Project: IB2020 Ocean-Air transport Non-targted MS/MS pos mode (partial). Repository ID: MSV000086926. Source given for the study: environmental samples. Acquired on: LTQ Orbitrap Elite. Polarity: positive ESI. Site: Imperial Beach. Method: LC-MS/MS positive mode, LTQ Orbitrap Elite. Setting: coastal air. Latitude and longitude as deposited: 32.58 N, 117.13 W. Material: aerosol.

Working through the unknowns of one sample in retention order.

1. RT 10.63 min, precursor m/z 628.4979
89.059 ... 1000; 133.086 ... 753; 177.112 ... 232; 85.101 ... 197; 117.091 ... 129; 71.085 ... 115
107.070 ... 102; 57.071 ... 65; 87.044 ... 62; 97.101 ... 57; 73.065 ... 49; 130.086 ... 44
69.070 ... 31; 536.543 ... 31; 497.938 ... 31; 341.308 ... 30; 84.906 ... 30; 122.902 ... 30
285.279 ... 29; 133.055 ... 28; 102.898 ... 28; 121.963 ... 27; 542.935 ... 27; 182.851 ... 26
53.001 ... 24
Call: Ion C32H70NO10+, likely [M+NH4]+ of C32H66O10; structure open.
Ranked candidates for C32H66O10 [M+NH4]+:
  0.30 CCCCCCCCCCCCCCOCCOCCOCCOCCOCCOCCOCCOCCOCCO
  0.70 other
Assigned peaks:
  m/z 177.112 C8H17O4+
  m/z 117.091 C6H13O2+
  m/z 107.070 C4H11O3+
  m/z 97.101 C7H13+
  m/z 89.059 C4H9O2+
  m/z 87.044 C4H7O2+
  m/z 85.101 C6H13+
  m/z 73.065 C4H9O+
  m/z 71.085 C5H11+
  m/z 57.071 C4H9+

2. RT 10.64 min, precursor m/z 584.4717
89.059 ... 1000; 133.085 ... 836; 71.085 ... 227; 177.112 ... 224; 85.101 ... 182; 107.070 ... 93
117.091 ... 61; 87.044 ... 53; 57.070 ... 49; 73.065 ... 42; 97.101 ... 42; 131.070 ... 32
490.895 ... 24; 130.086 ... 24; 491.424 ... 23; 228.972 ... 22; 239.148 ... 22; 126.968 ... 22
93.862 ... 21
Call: Tentatively CCCCCCCCCCCCCCOCCOCCOCCOCCOCCOCCOCCOCCO or a related isomer (C30H62O9, [M+NH4]+). Class: Organooxygen compounds.
Ranked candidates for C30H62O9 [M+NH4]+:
  0.43 CCCCCCCCCCCCCCOCCOCCOCCOCCOCCOCCOCCOCCO
  0.57 other
Assigned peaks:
  m/z 177.112 C8H17O4+
  m/z 117.091 C6H13O2+
  m/z 107.070 C4H11O3+
  m/z 97.101 C7H13+
  m/z 89.059 C4H9O2+
  m/z 87.044 C4H7O2+
  m/z 85.101 C6H13+
  m/z 73.065 C4H9O+
  m/z 71.085 C5H11+
  m/z 57.070 C4H9+

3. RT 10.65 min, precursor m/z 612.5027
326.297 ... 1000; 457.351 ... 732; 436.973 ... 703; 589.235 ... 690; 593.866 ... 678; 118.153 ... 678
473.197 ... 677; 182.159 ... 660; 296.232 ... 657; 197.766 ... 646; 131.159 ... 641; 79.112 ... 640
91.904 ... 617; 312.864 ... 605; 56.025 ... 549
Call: Ion formula C32H70NO9+; adduct and structure open. A better scan would help confirm this. Much of the strong signal is not assigned to this ion.

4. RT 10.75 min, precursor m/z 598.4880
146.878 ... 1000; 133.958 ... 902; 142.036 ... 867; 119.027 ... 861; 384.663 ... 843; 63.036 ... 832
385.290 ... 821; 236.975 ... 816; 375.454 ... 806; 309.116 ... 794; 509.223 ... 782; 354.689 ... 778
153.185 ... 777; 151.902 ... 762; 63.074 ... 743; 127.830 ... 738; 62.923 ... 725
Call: Ion formula C31H68NO9+; adduct and structure open. A better scan would help confirm this.

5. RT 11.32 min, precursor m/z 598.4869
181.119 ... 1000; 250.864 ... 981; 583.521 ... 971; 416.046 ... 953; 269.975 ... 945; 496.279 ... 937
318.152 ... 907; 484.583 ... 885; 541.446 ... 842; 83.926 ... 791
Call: Ion formula C31H68NO9+; adduct and structure open. A better scan would help confirm this.

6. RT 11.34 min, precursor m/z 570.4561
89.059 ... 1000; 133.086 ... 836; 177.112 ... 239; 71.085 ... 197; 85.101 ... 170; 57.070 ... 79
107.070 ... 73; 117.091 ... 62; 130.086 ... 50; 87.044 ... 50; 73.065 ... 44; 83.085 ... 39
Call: Tentatively CCCCCCCCCCCCCOCCOCCOCCOCCOCCOCCOCCOCCO or a related isomer (C29H60O9, [M+NH4]+).
Ranked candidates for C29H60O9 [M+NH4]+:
  0.26 CCCCCCCCCCCCCOCCOCCOCCOCCOCCOCCOCCOCCO
  0.10 CC(C)CCCCCCCCCCOCCOCCOCCOCCOCCOCCOCCOCCO
  0.64 other
Assigned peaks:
  m/z 177.112 C8H17O4+
  m/z 117.091 C6H13O2+
  m/z 107.070 C4H11O3+
  m/z 89.059 C4H9O2+
  m/z 87.044 C4H7O2+
  m/z 85.101 C6H13+
  m/z 73.065 C4H9O+
  m/z 71.085 C5H11+
  m/z 57.070 C4H9+

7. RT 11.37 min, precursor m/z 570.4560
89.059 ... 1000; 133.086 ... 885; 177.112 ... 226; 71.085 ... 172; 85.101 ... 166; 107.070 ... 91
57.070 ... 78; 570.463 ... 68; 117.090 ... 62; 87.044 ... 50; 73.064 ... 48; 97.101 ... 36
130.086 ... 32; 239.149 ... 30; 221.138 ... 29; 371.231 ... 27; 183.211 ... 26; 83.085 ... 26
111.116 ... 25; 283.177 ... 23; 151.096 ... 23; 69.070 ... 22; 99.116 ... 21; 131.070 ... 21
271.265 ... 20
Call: Tentatively CCCCCCCCCCCCCOCCOCCOCCOCCOCCOCCOCCOCCO or a related isomer (C29H60O9, [M+NH4]+). Class: Organooxygen compounds.
Ranked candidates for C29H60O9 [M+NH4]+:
  0.27 CCCCCCCCCCCCCOCCOCCOCCOCCOCCOCCOCCOCCO
  0.10 CC(C)CCCCCCCCCCOCCOCCOCCOCCOCCOCCOCCOCCO
  0.63 other
Assigned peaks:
  m/z 177.112 C8H17O4+
  m/z 117.090 C6H13O2+
  m/z 107.070 C4H11O3+
  m/z 89.059 C4H9O2+
  m/z 87.044 C4H7O2+
  m/z 85.101 C6H13+
  m/z 73.064 C4H9O+
  m/z 71.085 C5H11+
  m/z 57.070 C4H9+

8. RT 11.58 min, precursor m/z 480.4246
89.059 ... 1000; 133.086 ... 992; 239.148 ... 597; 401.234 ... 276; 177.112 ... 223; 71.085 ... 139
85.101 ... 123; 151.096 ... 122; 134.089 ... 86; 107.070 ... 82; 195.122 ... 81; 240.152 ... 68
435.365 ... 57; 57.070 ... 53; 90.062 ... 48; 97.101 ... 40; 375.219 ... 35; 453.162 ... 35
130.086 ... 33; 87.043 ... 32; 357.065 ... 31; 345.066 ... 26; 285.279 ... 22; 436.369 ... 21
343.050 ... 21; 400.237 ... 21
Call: Tentatively 2-[2-[2-[2-(2-hexadecoxyethoxy)ethoxy]ethoxy]ethoxy]ethanol, CCCCCCCCCCCCCCCCOCCOCCOCCOCCOCCO or a related isomer (C26H54O6, [M+NH4]+).
Ranked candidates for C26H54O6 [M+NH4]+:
  0.56 2-[2-[2-[2-(2-hexadecoxyethoxy)ethoxy]ethoxy]ethoxy]ethanol, CCCCCCCCCCCCCCCCOCCOCCOCCOCCOCCO
  0.44 other
Assigned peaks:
  m/z 239.148 C10H23O6+
  m/z 195.122 C8H19O5+
  m/z 151.096 C6H15O4+
  m/z 107.070 C4H11O3+
  m/z 85.101 C6H13+
  m/z 71.085 C5H11+
  m/z 57.070 C4H9+

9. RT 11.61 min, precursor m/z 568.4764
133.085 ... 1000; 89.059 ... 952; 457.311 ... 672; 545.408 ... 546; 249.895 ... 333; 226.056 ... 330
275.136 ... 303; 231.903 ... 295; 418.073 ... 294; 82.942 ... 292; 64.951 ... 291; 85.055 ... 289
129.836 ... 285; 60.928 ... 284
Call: Ion formula C30H66NO8+; adduct and structure open. A better scan would help confirm this.

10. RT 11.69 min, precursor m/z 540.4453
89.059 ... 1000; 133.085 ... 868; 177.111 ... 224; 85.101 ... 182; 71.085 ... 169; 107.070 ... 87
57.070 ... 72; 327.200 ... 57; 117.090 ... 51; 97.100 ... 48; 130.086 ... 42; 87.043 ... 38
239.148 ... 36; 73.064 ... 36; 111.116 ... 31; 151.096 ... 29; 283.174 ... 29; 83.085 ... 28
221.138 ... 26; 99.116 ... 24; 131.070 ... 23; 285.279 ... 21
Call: Tentatively CCCCCCCCCCCCCCOCCOCCOCCOCCOCCOCCOCCO or a related isomer (C28H58O8, [M+NH4]+). Class: Organooxygen compounds.
Ranked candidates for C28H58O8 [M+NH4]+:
  0.32 CCCCCCCCCCCCCCOCCOCCOCCOCCOCCOCCOCCO
  0.68 other
Assigned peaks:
  m/z 327.200 C14H31O8+
  m/z 117.090 C6H13O2+
  m/z 107.070 C4H11O3+
  m/z 97.100 C7H13+
  m/z 85.101 C6H13+
  m/z 71.085 C5H11+
  m/z 57.070 C4H9+

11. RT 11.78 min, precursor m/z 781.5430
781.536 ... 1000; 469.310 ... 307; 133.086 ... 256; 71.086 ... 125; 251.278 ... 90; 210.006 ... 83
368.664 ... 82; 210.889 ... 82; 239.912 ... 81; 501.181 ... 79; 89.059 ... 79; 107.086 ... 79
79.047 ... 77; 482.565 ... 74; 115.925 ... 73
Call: Small ions: 89.059 C4H9O2+, 71.086 C5H11+. Possible markers: 89.059 (polyethylene glycol unit).

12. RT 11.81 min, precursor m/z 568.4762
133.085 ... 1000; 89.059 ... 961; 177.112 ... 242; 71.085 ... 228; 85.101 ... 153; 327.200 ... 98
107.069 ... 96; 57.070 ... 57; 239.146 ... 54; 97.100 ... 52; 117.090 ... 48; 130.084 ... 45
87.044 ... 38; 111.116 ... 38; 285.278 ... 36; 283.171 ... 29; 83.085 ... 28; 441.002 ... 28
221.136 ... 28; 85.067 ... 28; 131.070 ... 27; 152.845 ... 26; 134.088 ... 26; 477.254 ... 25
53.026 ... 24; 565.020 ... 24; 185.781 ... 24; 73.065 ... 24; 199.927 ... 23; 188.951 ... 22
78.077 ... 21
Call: Tentatively CCCCCCCCCCCCCCCCOCCOCCOCCOCCOCCOCCOCCO or a related isomer (C30H62O8, [M+NH4]+). Class: Organooxygen compounds.
Ranked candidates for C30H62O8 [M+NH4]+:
  0.67 CCCCCCCCCCCCCCCCOCCOCCOCCOCCOCCOCCOCCO
  0.33 other
Assigned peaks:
  m/z 327.200 C14H31O8+
  m/z 117.090 C6H13O2+
  m/z 107.069 C4H11O3+
  m/z 97.100 C7H13+
  m/z 85.101 C6H13+
  m/z 71.085 C5H11+
  m/z 57.070 C4H9+

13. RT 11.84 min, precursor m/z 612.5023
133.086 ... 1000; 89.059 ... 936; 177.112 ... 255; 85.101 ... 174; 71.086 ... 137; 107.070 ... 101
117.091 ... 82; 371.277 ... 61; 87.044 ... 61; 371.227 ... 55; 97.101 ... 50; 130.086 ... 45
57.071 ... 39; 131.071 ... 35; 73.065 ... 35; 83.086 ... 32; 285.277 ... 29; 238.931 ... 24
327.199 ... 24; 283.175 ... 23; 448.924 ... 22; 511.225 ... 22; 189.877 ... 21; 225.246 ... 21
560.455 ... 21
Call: Tentatively CCCCCCCCCCCCCCCCOCCOCCOCCOCCOCCOCCOCCOCCO or a related isomer (C32H66O9, [M+NH4]+). Class: Organooxygen compounds.
Ranked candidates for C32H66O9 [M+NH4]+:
  0.69 CCCCCCCCCCCCCCCCOCCOCCOCCOCCOCCOCCOCCOCCO
  0.31 other
Assigned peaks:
  m/z 371.227 C16H35O9+
  m/z 117.091 C6H13O2+
  m/z 107.070 C4H11O3+
  m/z 97.101 C7H13+
  m/z 87.044 C4H7O2+
  m/z 85.101 C6H13+
  m/z 71.086 C5H11+

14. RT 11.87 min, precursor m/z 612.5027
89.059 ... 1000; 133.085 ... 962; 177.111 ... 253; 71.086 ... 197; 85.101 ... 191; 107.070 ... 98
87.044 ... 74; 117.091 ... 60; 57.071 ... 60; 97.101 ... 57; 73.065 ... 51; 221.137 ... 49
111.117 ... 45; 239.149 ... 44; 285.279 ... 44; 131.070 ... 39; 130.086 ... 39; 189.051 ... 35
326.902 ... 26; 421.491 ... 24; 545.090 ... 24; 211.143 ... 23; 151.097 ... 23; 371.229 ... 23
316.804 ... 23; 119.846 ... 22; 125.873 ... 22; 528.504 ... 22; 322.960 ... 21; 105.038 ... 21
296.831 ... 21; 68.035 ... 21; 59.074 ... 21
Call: Tentatively CCCCCCCCCCCCCCCCOCCOCCOCCOCCOCCOCCOCCOCCO or a related isomer (C32H66O9, [M+NH4]+).
Ranked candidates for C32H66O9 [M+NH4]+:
  0.69 CCCCCCCCCCCCCCCCOCCOCCOCCOCCOCCOCCOCCOCCO
  0.31 other
Assigned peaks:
  m/z 285.279 C18H37O2+
  m/z 239.149 C10H23O6+
  m/z 117.091 C6H13O2+
  m/z 111.117 C8H15+
  m/z 107.070 C4H11O3+
  m/z 97.101 C7H13+
  m/z 87.044 C4H7O2+
  m/z 85.101 C6H13+
  m/z 73.065 C4H9O+
  m/z 71.086 C5H11+

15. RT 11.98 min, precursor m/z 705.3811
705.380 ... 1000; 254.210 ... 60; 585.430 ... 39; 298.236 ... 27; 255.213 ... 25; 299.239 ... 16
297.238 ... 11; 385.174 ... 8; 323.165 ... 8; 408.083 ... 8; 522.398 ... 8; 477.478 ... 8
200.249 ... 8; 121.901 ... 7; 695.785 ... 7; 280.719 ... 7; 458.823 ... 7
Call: Ion formula probably C36H58NaO12+. A better scan would help confirm this.

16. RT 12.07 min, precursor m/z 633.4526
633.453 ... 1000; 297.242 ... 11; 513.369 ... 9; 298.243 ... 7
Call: Ion formula probably C32H66NaO10+. Another ion of the same compound would help confirm this.
